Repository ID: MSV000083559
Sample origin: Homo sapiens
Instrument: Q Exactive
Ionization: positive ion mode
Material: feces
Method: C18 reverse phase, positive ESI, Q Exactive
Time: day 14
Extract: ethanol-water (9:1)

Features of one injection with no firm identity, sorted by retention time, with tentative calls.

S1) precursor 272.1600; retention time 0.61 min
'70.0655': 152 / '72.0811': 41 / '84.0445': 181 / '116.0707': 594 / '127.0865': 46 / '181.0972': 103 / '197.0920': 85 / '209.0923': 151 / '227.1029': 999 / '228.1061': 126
Neutral losses: C2H7N to 227.1029, C3H9NO2 to 181.0972. Formula candidates: C12H22N3O4+ (score 0.79, explains 86%). The first would be C12H21N3O4 as [M+H]+. Assuming C12H22N3O4+: assigned ions: 227.1029 C10H15N2O4+, 209.0923 C10H13N2O3+, 197.0920 C9H13N2O3+, 181.0972 C9H13N2O2+, 127.0865 C6H11N2O+, 116.0707 C5H10NO2+, 84.0445 C4H6NO+, 72.0811 C4H10N+, 70.0655 C4H8N+.

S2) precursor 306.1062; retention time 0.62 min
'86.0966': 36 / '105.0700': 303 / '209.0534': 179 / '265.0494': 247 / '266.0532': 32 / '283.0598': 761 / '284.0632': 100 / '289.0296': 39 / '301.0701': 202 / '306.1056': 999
The ion is C12H17N3NaO5+. Another ion of the same compound would help confirm this.

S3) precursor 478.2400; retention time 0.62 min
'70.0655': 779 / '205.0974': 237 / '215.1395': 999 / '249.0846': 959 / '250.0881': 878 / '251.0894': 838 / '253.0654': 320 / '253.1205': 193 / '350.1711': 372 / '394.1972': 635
Fragments with one fitting formula: 70.0655 C4H8N+. Possible markers: 70.0655 (proline immonium).

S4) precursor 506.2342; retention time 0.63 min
'116.0707': 646 (C5H10NO2+) / '150.0914': 379 (C9H12NO+) / '180.0655': 228 (C9H10NO3+) / '216.1233': 493 (C10H18NO4+) / '225.1235': 230 (C11H17N2O3+) / '279.1336': 999 (C14H19N2O4+) / '281.0216': 351 / '307.1284': 814 / '337.1393': 214 / '422.1924': 669 (C20H28N3O7+ (CH8O4 lost))
Tentative composition C21H36N3O11+. This scan alone may not settle the call.

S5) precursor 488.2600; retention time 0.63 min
'70.0655': 412 (C4H8N+) / '164.1073': 231 (C10H14NO+) / '194.1176': 270 (C11H16NO2+) / '212.1284': 430 (C11H18NO3+) / '213.1232': 648 (C10H17N2O3+) / '230.1389': 999 (C11H20NO4+) / '261.1602': 351 (C15H21N2O2+) / '309.1804': 490 (C16H25N2O4+ (C6H13NO5 lost)) / '404.2184': 482 (C21H30N3O5+ (CH8O4 lost)) / '452.2393': 450 (C22H34N3O7+ (2 H2O lost))
Likely formula C22H37N3O9 ([M+H]+, ion C22H38N3O9+).
Ranked candidates for C22H37N3O9 [M+H]+: CC(C)CC(NCC(=O)C(O)C(O)C(O)CO)C(=O)N1CCCC1C(=O)N1CCCC1C(=O)O (in silico): 0.09; CCC(C)C(NCC(=O)C(O)C(O)C(O)CO)C(=O)N1CCCC1C(=O)N1CCCC1C(=O)O (in silico): 0.05; other: 0.86

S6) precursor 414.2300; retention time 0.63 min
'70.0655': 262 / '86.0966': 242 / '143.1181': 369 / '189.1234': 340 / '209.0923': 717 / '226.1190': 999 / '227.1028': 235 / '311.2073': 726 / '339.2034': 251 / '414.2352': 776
Fragments with one fitting formula: 86.0966 C5H12N+, 70.0655 C4H8N+. Possible markers: 86.0966 (leucine or isoleucine immonium), 70.0655 (proline immonium).

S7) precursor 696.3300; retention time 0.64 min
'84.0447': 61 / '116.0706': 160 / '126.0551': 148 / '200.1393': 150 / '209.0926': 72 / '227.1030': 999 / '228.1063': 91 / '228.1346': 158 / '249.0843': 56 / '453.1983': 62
Fragments with one fitting formula: 116.0706 C5H10NO2+, 84.0447 C4H6NO+.

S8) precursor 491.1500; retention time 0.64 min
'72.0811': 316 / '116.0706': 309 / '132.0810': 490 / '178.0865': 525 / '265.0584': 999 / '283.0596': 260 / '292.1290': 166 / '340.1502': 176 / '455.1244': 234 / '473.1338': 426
Fragments with one fitting formula: 132.0810 C9H10N+, 116.0706 C5H10NO2+, 72.0811 C4H10N+.

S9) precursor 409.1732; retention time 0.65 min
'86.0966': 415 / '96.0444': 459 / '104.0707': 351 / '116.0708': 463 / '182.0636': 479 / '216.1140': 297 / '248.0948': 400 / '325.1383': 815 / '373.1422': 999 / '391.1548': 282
Fragments with one fitting formula: 116.0708 C5H10NO2+, 104.0707 C4H10NO2+, 86.0966 C5H12N+. Possible markers: 86.0966 (leucine or isoleucine immonium).

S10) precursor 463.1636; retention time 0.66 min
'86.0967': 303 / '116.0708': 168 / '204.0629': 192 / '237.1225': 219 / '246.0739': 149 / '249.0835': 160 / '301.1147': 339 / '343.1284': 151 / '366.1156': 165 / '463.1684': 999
Fragments with one fitting formula: 116.0708 C5H10NO2+, 86.0967 C5H12N+. Possible markers: 86.0967 (leucine or isoleucine immonium).

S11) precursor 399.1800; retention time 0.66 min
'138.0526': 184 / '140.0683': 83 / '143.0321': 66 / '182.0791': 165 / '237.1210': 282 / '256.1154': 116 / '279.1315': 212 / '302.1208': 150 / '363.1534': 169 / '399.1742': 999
No annotation.

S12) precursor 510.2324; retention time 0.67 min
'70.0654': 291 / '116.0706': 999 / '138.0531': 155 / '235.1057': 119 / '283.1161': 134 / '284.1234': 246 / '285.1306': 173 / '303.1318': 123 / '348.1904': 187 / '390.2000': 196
Fragments with one fitting formula: 116.0706 C5H10NO2+, 70.0654 C4H8N+. Possible markers: 70.0654 (proline immonium).

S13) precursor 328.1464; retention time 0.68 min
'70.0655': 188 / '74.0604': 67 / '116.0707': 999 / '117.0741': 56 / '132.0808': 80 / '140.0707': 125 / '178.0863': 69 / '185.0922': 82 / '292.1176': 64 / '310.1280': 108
Fragments with one fitting formula: 132.0808 C9H10N+, 116.0707 C5H10NO2+, 74.0604 C3H8NO+, 70.0655 C4H8N+. Possible markers: 70.0655 (proline immonium).

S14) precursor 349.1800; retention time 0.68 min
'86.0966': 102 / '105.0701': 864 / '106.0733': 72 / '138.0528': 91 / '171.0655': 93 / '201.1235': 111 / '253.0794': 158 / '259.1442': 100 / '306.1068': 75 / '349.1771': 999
Fragments with one fitting formula: 105.0701 C8H9+, 86.0966 C5H12N+.

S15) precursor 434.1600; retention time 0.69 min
'86.0966': 398 (C5H12N+) / '106.0498': 129 (C3H8NO3+) / '128.0706': 383 (C6H10NO2+) / '145.0609': 160 / '163.0710': 126 / '212.0917': 146 (C10H14NO4+) / '236.0915': 153 (C12H14NO4+ (C13H10O2 lost)) / '254.1021': 463 (C12H16NO5+ (C13H8O lost)) / '272.1127': 999 / '273.1142': 171
Tentative composition C25H24NO6+.

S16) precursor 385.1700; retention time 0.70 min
'70.0655': 208 (C4H8N+) / '116.0707': 999 (C5H10NO2+) / '140.0687': 53 / '181.0613': 54 (C8H9N2O3+) / '192.0329': 64 / '199.0715': 424 (C8H11N2O4+ (C8H14N2O3 lost)) / '252.0730': 404 (C11H12N2O5+•) / '253.0752': 62 / '270.1084': 60 (C11H16N3O5+ (C5H9NO2 lost)) / '350.1258': 50
Likely formula C16H24N4O7 ([M+H]+, ion C16H25N4O7+).

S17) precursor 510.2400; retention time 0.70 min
'126.0553': 126 (C6H8NO2+) / '138.0536': 355 (C5H9NNaO2+) / '140.0678': 117 (C5H11NNaO2+) / '235.1051': 138 (C10H16N2NaO3+) / '251.1356': 129 (C11H20N2NaO3+) / '293.1474': 124 (C13H22N2NaO4+) / '303.1304': 126 (C14H20N2NaO4+) / '348.1905': 275 (C16H27N3NaO4+ (C6H10O5 lost)) / '390.2016': 390 / '510.2420': 999 (C22H37N3NaO9+ precursor)
Likely formula C22H37N3O9 ([M+Na]+, ion C22H37N3NaO9+). This scan alone may not settle the call.
Ranked candidates for C22H37N3O9 [M+Na]+: CC(C)CC(NCC(=O)C(O)C(O)C(O)CO)C(=O)N1CCCC1C(=O)N1CCCC1C(=O)O (in silico): 0.09; CCC(C)C(NCC(=O)C(O)C(O)C(O)CO)C(=O)N1CCCC1C(=O)N1CCCC1C(=O)O (in silico): 0.04; other: 0.87

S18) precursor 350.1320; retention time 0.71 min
'105.0700': 570 (C8H9+) / '106.0735': 69 / '138.0527': 155 (C5H9NNaO2+) / '209.0538': 75 (C7H10N2NaO4+ (C7H11NO2 lost)) / '235.0699': 67 (C9H12N2NaO4+ (C5H9NO2 lost)) / '253.0794': 327 (C9H14N2NaO5+ (C5H7NO lost)) / '259.1439': 67 / '267.1337': 190 (C13H19N2O4+ (CH2NNaO2 lost)) / '306.1059': 146 (C12H17N3NaO5+ (C2H4O lost)) / '350.1334': 999 (C14H21N3NaO6+ precursor)
Tentative composition C14H21N3NaO6+. This scan alone may not settle the call.
Ranked candidates for C14H21N3O6 [M+Na]+: CC(O)C(NC(=O)C1CCC(=O)N1)C(=O)N1CCCC1C(=O)O (in silico): 0.10; Pro-Asp-Pro, O=C(O)CC(NC(=O)C1CCCN1)C(=O)N1CCCC1C(=O)O: 0.03; other: 0.87

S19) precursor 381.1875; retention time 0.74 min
'86.0966': 217 (C5H12N+) / '110.0714': 439 / '156.0770': 580 / '173.1289': 139 (C8H17N2O2+) / '178.1338': 145 / '201.1234': 151 (C9H17N2O3+ (C6H12O6 lost)) / '220.1183': 132 (C9H18NO5+ (C6H11NO4 lost)) / '297.1440': 999 (C14H21N2O5+ (CH8O4 lost)) / '298.1473': 189 / '345.1668': 100 (C15H25N2O7+ (2 H2O lost))
Likely formula C15H28N2O9 ([M+H]+, ion C15H29N2O9+).

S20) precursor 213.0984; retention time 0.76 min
'70.0654': 42 (C4H8N+ (C4H5N3O3 lost)) / '84.0446': 53 (C4H6NO+ (C4H7N3O2 lost)) / '88.0758': 46 (C4H10NO+ (C4H3N3O2 lost)) / '170.0800': 264 (C6H10N4O2+•) / '185.1035': 999 (C7H13N4O2+ (CO lost)) / '186.1072': 92
Tentatively CN(C=O)c1c(N)n(C)c(=O)n(C)c1=O (C8H12N4O3, [M+H]+).
Ranked candidates for C8H12N4O3 [M+H]+: CN(C=O)c1c(N)n(C)c(=O)n(C)c1=O: 0.69; other: 0.31

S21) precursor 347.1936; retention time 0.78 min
'70.0656': 140 (C4H8N+) / '72.0811': 126 (C4H10N+) / '86.0966': 999 (C5H12N+) / '116.0708': 270 (C5H10NO2+) / '145.0609': 143 (C5H9N2O3+) / '157.1338': 979 (C8H17N2O+ (C6H10N2O5 lost)) / '158.1371': 105 / '163.0714': 138 (C5H11N2O4+ (C9H16N2O2 lost)) / '169.0495': 183 (C8H9O4+ (C6H18N4O2 lost)) / '185.1288': 367 (C9H17N2O2+ (C5H10N2O4 lost))
Tentative composition C14H27N4O6+. This scan alone may not settle the call.
Ranked candidates for C14H26N4O6 [M+H]+: Ser-Gln-Leu, CC(C)CC(NC(=O)C(CCC(N)=O)NC(=O)C(N)CO)C(=O)O: 0.17; Ser-Gln-Ile, CCC(C)C(NC(=O)C(CCC(N)=O)NC(=O)C(N)CO)C(=O)O: 0.05; other: 0.78

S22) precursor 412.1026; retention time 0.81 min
'70.0654': 628 (C4H8N+) / '116.0706': 358 (C5H10NO2+) / '217.1191': 401 / '269.0439': 356 (C15H9O5+ (C6H9NO3 lost)) / '297.0385': 360 (C16H9O6+ (C5H9NO2 lost)) / '322.0716': 668 (C18H12NO5+ (C3H6O3 lost)) / '340.0821': 575 (C18H14NO6+ (C3H4O2 lost)) / '366.0981': 262 (C20H16NO6+ (CH2O2 lost)) / '394.0924': 999 (C21H16NO7+ (H2O lost)) / '412.1037': 760 (C21H18NO8+ precursor)
Tentative composition C21H18NO8+.

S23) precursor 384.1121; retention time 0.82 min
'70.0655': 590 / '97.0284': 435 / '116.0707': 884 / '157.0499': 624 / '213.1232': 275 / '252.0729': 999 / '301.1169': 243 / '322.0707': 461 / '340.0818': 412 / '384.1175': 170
Fragments with one fitting formula: 116.0707 C5H10NO2+, 70.0655 C4H8N+. Possible markers: 70.0655 (proline immonium).

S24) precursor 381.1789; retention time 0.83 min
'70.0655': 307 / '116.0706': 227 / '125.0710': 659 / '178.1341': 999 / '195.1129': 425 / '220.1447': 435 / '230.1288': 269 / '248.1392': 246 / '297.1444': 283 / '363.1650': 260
Fragments with one fitting formula: 116.0706 C5H10NO2+, 70.0655 C4H8N+. Possible markers: 70.0655 (proline immonium). Formula candidates: C17H25N4O6+ (score 0.12, explains 94%).

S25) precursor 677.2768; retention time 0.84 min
'70.0655': 50 (C4H8N+) / '138.0525': 61 (C5H9NNaO2+) / '253.0797': 143 / '302.1342': 46 / '306.1050': 61 / '350.1328': 999 / '351.1356': 154
Likely formula C14H21N3O6 ([2M+Na]+, ion C28H42N6NaO12+). Another ion of the same compound would help confirm this.

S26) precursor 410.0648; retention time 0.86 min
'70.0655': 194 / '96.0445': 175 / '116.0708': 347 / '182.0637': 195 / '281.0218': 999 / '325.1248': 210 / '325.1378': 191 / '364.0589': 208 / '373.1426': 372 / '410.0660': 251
Neutral losses: CH2O2 to 364.0589, C5H7NO3 to 281.0218. Fragments with one fitting formula: 116.0708 C5H10NO2+, 70.0655 C4H8N+. Possible markers: 70.0655 (proline immonium).

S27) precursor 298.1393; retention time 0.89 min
'70.0655': 226 (C4H8N+) / '84.0445': 44 (C4H6NO+) / '87.0442': 42 (C4H7O2+) / '116.0707': 999 (C5H10NO2+ (C8H10N2O3 lost)) / '117.0741': 53 / '155.0816': 160 (C7H11N2O2+ (C6H9NO3 lost)) / '178.1340': 70 (C10H16N3+ (C3H4O5 lost)) / '183.0767': 45 (C8H11N2O3+ (C5H9NO2 lost)) / '224.1183': 66 / '224.1397': 97 (C11H18N3O2+ (C2H2O3 lost))
Likely formula C13H19N3O5 ([M+H]+, ion C13H20N3O5+).
Ranked candidates for C13H19N3O5 [M+H]+: CC(NC(=O)C1CCC(=O)N1)C(=O)N1CCCC1C(=O)O (in silico): 0.22; other: 0.78

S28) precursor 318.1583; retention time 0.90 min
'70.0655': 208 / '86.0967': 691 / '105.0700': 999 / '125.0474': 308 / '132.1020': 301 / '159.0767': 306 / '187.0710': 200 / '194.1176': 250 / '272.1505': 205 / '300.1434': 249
Fragments with one fitting formula: 105.0700 C8H9+, 86.0967 C5H12N+, 70.0655 C4H8N+. Possible markers: 86.0967 (leucine or isoleucine immonium), 70.0655 (proline immonium).

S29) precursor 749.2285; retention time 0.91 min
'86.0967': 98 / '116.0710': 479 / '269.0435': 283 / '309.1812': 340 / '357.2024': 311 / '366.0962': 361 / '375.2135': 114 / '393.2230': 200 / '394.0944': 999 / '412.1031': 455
Fragments with one fitting formula: 116.0710 C5H10NO2+, 86.0967 C5H12N+.

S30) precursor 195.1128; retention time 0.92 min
'58.0656': 14 / '70.0655': 373 (C4H8N+ (C6H7NO2 lost)) / '71.0688': 14 / '89.0598': 36 / '98.0601': 106 (C5H8NO+ (C5H7NO lost)) / '135.0441': 42 (C8H7O2+ (C2H8N2 lost)) / '195.1129': 999 (C10H15N2O2+ precursor)
Tentatively O=C1C2CCCN2C(=O)C2CCCN12 or a related isomer (C10H14N2O2, [M+H]+).
Ranked candidates for C10H14N2O2 [M+H]+: O=C1C2CCCN2C(=O)C2CCCN12: 0.66; other: 0.34
